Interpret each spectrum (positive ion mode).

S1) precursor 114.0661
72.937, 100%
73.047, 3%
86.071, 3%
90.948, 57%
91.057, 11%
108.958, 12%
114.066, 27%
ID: Ion formula probably C4H8N3O+. This spectrum alone may not be enough to confirm it. Much of the strong signal is not assigned to this ion. It comes off at 13.3 min.

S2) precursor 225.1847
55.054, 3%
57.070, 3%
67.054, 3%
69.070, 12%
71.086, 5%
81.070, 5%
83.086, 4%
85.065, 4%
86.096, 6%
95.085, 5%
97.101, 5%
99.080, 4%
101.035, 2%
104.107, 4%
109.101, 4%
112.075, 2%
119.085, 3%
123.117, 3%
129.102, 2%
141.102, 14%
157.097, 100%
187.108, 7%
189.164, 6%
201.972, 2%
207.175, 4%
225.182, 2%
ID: Likely formula C14H24O2 ([M+H]+, ion C14H25O2+). Much of the strong signal is not assigned to this ion. It comes off at 13.3 min.

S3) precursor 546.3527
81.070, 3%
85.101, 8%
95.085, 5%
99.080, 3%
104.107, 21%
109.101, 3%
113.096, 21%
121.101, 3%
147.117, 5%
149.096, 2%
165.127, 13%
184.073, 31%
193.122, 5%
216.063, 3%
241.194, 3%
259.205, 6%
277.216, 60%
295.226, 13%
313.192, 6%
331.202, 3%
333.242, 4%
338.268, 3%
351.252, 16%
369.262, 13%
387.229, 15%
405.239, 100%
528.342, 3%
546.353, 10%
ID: Likely the lipid LPC 18:0 (C26H54NO7P, [M+Na]+). It comes off at 13.4 min.

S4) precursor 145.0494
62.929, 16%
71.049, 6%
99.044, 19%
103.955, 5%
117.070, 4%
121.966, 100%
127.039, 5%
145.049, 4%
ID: Main product ions: 127.039 C6H7O3+, 99.044 C5H7O2+, 71.049 C4H7O+. Composition C6H9O4+; not identified further. Much of the strong signal is not assigned to this ion. It comes off at 13.4 min.

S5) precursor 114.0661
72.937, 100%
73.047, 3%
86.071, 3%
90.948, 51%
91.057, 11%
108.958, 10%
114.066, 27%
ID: Ion formula probably C4H8N3O+. This spectrum alone may not be enough to confirm it. Much of the strong signal is not assigned to this ion. It comes off at 13.4 min.

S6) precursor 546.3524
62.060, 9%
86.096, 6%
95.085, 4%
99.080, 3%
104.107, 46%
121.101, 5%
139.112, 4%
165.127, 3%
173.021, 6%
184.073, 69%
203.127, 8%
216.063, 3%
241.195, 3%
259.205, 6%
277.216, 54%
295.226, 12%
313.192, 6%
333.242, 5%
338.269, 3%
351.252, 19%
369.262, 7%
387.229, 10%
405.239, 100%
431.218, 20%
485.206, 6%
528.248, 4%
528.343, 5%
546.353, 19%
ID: Likely the lipid LPC 18:0 (C26H54NO7P, [M+Na]+). It comes off at 13.5 min.

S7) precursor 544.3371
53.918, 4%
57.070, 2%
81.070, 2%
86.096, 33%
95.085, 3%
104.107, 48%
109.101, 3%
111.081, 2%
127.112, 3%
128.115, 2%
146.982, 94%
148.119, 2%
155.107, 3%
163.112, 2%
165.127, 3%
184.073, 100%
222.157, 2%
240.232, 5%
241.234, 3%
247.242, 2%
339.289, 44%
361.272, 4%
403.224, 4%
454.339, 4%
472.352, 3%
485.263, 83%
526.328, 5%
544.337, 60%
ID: Ion formula probably C26H52NNaO7P+. Likely class: Glycerophospholipids. It comes off at 13.5 min.

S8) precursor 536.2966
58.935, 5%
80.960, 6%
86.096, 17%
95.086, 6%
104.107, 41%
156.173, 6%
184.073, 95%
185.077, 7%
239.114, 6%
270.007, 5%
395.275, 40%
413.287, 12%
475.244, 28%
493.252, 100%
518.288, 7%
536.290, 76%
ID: Tentative formulas, best first: C27H42N3O8+ 0.11. Low-mass fragments fit 104.107 C5H14NO+, 95.086 C7H11+, 86.096 C5H12N+. It comes off at 13.5 min.

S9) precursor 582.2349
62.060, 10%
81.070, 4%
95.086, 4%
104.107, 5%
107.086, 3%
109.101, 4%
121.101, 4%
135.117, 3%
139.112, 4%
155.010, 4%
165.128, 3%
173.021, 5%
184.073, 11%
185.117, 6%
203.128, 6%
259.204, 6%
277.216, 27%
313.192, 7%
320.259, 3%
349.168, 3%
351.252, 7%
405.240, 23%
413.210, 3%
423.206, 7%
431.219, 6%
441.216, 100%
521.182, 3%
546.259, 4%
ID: Mass differences fit C2H8NO4P to 441.216. Low-mass fragments fit 62.060 C2H8NO+. It comes off at 13.5 min.

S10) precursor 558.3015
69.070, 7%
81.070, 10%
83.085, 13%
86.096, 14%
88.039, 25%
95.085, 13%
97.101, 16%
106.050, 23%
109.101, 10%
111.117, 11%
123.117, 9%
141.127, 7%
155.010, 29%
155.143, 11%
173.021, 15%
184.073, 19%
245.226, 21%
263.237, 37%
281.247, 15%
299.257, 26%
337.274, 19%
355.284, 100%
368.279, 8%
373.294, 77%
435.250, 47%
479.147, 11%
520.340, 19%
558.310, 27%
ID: Tentative formulas, best first: C24H49NO11P+ 0.16. Low-mass fragments fit 155.143 C10H19O+, 111.117 C8H15+, 106.050 C3H8NO3+, 97.101 C7H13+, 95.085 C7H11+, 88.039 C3H6NO2+, 86.096 C5H12N+, 83.085 C6H11+. It comes off at 13.5 min.

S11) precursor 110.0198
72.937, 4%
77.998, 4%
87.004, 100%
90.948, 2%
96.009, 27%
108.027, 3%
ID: Probably not a sample metabolite as such: magnesium adduct ion, MgC2H4N3O+. It comes off at 13.6 min.

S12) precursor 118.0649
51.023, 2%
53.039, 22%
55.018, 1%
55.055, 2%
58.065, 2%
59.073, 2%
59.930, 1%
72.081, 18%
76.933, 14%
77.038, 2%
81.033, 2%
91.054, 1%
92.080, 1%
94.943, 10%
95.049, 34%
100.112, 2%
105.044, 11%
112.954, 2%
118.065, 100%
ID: Composition C8H8N+; not identified further. It comes off at 13.6 min.

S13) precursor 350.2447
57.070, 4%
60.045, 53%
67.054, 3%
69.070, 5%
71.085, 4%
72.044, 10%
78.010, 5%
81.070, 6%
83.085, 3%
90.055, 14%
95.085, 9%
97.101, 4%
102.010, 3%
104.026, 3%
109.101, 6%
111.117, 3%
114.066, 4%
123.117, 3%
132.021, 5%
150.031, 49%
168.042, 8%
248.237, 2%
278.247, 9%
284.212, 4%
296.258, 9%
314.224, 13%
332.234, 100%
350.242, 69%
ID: Tentative formulas, best first: C17H37NO4P+ 0.35. Mass differences fit H2O to 332.234, 2 H2O to 314.224. Low-mass fragments fit 109.101 C8H13+, 95.085 C7H11+, 90.055 C3H8NO2+, 81.070 C6H9+, 72.044 C3H6NO+, 60.045 C2H6NO+. It comes off at 13.6 min.

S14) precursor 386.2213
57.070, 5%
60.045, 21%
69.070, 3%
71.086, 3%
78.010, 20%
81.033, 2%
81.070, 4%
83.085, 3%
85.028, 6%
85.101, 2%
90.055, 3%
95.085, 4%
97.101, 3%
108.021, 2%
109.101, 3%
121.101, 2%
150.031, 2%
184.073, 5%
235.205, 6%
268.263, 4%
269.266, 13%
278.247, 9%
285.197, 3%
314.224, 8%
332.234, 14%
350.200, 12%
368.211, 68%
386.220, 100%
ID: Mass differences fit H2O to 368.211, 2 H2O to 350.200. Low-mass fragments fit 95.085 C7H11+, 85.028 C4H5O2+, 81.070 C6H9+, 60.045 C2H6NO+, 57.070 C4H9+. It comes off at 13.6 min.

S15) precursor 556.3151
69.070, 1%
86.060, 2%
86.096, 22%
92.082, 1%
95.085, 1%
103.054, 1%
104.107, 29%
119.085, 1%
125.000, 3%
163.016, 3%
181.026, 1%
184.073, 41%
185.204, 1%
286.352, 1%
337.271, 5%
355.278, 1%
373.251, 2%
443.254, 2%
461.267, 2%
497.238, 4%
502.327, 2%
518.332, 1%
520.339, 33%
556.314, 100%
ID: Ion formula probably C26H52ClNO7P+. This ion alone may not settle the call. It comes off at 13.7 min.

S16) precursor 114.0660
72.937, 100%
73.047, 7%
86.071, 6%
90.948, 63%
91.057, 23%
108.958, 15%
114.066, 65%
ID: Ion formula probably C4H8N3O+. This spectrum alone may not be enough to confirm it. Much of the strong signal is not assigned to this ion. It comes off at 13.7 min.

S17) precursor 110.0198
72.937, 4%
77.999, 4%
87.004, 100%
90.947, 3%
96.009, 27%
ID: Probably not a sample metabolite as such: magnesium adduct ion, MgC2H4N3O+. It comes off at 13.7 min.

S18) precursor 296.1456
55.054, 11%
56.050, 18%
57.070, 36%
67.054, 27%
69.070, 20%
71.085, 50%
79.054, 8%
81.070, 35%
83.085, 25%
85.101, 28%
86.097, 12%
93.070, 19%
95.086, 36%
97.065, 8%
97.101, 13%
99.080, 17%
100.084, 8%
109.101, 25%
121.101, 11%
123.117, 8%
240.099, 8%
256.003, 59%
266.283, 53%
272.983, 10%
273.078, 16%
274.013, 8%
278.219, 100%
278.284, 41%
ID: Low-mass fragments fit 109.101 C8H13+, 95.086 C7H11+, 85.101 C6H13+, 83.085 C6H11+, 81.070 C6H9+, 71.085 C5H11+, 67.054 C5H7+, 57.070 C4H9+. It comes off at 13.7 min.

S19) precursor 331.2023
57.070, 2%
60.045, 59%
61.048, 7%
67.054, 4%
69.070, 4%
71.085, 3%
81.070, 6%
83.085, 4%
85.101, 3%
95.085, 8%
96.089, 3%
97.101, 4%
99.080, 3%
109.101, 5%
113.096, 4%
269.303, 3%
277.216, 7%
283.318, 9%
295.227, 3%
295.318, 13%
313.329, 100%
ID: Low-mass fragments fit 109.101 C8H13+, 95.085 C7H11+, 81.070 C6H9+, 60.045 C2H6NO+. It comes off at 13.8 min.

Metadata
Organism: Homo sapiens
Material: vaginal fluid
Method: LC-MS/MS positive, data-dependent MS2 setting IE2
Study: Metabolomic Profiling of Biological Reference Materials using a Multi-Platform High Resolution Mass Spectrometric Approach
